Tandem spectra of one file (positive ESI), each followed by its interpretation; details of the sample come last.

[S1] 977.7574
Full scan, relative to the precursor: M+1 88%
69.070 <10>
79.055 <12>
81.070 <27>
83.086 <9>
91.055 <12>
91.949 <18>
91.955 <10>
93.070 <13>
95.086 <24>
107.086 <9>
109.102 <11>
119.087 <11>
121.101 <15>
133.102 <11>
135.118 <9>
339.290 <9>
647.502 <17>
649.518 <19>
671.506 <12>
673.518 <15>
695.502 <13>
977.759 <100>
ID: Tentative composition C63H102NaO6+. RT 20.3 min. Energy setting: 27.5.
Peaks:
- m/z 69.070 C5H9+
- m/z 79.055 C6H7+
- m/z 81.070 C6H9+
- m/z 83.086 C6H11+
- m/z 91.055 C7H7+
- m/z 93.070 C7H9+
- m/z 95.086 C7H11+
- m/z 107.086 C8H11+
- m/z 109.102 C8H13+
- m/z 119.087 C9H11+
- m/z 121.101 C9H13+
- m/z 133.102 C10H13+
- m/z 135.118 C10H15+
- m/z 977.759 C63H102NaO6+ precursor

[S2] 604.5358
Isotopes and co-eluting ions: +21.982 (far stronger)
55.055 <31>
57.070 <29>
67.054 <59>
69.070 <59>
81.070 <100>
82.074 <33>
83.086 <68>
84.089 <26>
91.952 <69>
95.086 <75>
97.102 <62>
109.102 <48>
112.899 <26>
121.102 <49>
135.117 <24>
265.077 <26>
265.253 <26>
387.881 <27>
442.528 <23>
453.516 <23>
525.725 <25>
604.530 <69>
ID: Tentative composition C39H71O4+. RT 20.2 min. Energy setting: 27.5.

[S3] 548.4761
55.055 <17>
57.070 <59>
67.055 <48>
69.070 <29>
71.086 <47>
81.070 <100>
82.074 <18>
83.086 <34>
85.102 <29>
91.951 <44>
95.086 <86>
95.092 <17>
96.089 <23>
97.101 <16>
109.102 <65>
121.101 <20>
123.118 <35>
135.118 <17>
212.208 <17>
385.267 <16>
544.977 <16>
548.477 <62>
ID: Tentative composition C35H63O4+. RT 20.4 min. Energy setting: 27.5.

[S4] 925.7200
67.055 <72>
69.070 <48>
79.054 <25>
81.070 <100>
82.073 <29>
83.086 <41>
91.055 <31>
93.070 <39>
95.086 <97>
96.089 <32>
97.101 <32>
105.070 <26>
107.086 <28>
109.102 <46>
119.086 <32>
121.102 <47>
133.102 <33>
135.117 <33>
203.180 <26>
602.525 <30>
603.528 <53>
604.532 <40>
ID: Tentative composition C59H98NaO6+. The spectrum may be mixed. RT 20.3 min. Energy setting: 27.5.
Peaks:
- m/z 67.055 C5H7+
- m/z 69.070 C5H9+
- m/z 79.054 C6H7+
- m/z 81.070 C6H9+
- m/z 83.086 C6H11+
- m/z 91.055 C7H7+
- m/z 93.070 C7H9+
- m/z 95.086 C7H11+
- m/z 97.101 C7H13+
- m/z 105.070 C8H9+
- m/z 107.086 C8H11+
- m/z 109.102 C8H13+
- m/z 119.086 C9H11+
- m/z 121.102 C9H13+
- m/z 133.102 C10H13+
- m/z 135.117 C10H15+
- m/z 203.180 C15H23+

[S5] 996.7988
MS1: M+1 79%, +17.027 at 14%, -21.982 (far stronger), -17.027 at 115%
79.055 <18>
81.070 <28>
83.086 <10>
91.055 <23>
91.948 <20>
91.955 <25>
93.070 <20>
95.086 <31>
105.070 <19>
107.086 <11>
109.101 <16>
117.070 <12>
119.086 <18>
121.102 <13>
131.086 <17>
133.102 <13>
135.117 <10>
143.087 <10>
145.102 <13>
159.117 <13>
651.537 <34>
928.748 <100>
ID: Tentative composition C65H106NO6+. RT 20.2 min. Energy setting: 27.5.
Peaks:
- m/z 79.055 C6H7+
- m/z 81.070 C6H9+
- m/z 83.086 C6H11+
- m/z 91.055 C7H7+
- m/z 93.070 C7H9+
- m/z 95.086 C7H11+
- m/z 105.070 C8H9+
- m/z 107.086 C8H11+
- m/z 109.101 C8H13+
- m/z 117.070 C9H9+
- m/z 119.086 C9H11+
- m/z 121.102 C9H13+
- m/z 131.086 C10H11+
- m/z 133.102 C10H13+
- m/z 135.117 C10H15+
- m/z 143.087 C11H11+
- m/z 145.102 C11H13+
- m/z 159.117 C12H15+
- m/z 651.537 C43H71O4+
- m/z 928.748 C60H98NO6+

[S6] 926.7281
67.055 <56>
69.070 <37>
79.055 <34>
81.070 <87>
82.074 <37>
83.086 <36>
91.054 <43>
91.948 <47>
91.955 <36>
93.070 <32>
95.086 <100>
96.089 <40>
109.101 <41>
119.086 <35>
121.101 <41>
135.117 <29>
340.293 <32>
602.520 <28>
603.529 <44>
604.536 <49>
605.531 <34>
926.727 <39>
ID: Tentative composition C59H98NaO6+. The spectrum may be mixed. RT 20.3 min. Energy setting: 27.5.

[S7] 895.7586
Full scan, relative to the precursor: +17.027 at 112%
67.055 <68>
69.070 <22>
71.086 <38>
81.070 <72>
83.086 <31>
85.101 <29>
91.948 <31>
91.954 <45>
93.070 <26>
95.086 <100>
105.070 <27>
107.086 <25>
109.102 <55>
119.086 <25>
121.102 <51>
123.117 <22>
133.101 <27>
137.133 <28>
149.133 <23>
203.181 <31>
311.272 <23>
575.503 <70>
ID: Tentative composition C57H100NO6+. What was isolated is the M+1 isotope of that ion. RT 20.2 min. Energy setting: 27.5.

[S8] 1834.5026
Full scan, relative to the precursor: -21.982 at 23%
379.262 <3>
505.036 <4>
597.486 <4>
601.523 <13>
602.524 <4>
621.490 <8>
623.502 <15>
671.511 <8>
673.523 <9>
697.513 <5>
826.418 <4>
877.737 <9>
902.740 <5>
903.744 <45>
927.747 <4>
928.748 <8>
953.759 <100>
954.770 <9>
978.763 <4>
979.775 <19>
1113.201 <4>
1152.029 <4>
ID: Tentative composition C120H201O12+. This ion alone may not settle the call. Some main peaks are unassigned, so the spectrum may be mixed. RT 20.3 min. Energy setting: 27.5.

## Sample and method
Organism: Mus musculus
Mass spectrometer: Thermo Q Exactive Orbitrap
Study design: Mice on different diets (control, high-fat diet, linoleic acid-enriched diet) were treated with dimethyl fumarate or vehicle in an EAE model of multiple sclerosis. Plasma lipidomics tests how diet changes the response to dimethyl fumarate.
Treatment: dimethyl fumarate
Medium: control diet
Material: blood plasma
This injection: diet: ctrl; chromatography: Reversed phase; Thermo Acclaim C30 (150 x 2.1mm,3um)
Project: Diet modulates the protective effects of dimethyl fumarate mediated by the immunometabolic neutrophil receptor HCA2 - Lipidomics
